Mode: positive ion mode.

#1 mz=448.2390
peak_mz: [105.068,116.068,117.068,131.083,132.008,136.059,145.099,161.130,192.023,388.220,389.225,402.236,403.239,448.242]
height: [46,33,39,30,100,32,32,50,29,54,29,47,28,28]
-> Mass differences fit CH2O2 to 402.236, C2H4O2 to 388.220. No formula scored well. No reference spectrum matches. RT = 8.3 min

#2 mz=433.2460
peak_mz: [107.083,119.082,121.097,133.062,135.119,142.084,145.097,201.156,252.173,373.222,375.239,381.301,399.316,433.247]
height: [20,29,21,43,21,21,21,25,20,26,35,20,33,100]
label: [null,null,null,null,null,"C5H13NNaO2+",null,null,null,"C23H30N2NaO+ loss of C2H4O2","C23H32N2NaO+ loss of C2H2O2",null,null,"C25H34N2NaO3+ precursor"]
-> Best ion formula, uncertain: C25H34N2NaO3+. (p = 0.66). RT = 8.0 min.
Ranked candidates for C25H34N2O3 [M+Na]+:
CC(=O)OC1CCC2(C)C(=CCC3C2CCC2(C)c4c(C)nn(C(C)=O)c4CC32)C1, p=0.40
other, p=0.60

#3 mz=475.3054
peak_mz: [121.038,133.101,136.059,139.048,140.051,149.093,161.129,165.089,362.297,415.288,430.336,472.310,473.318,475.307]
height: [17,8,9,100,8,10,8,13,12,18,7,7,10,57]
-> Mass differences fit C2H4O2 to 415.288. No formula scored well. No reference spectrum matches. RT = 8.0 min

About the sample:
Sample origin: Homo sapiens
MS platform: maXis
Study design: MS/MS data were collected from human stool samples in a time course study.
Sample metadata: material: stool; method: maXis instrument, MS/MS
Dataset: Human Stool Study from Human Stool
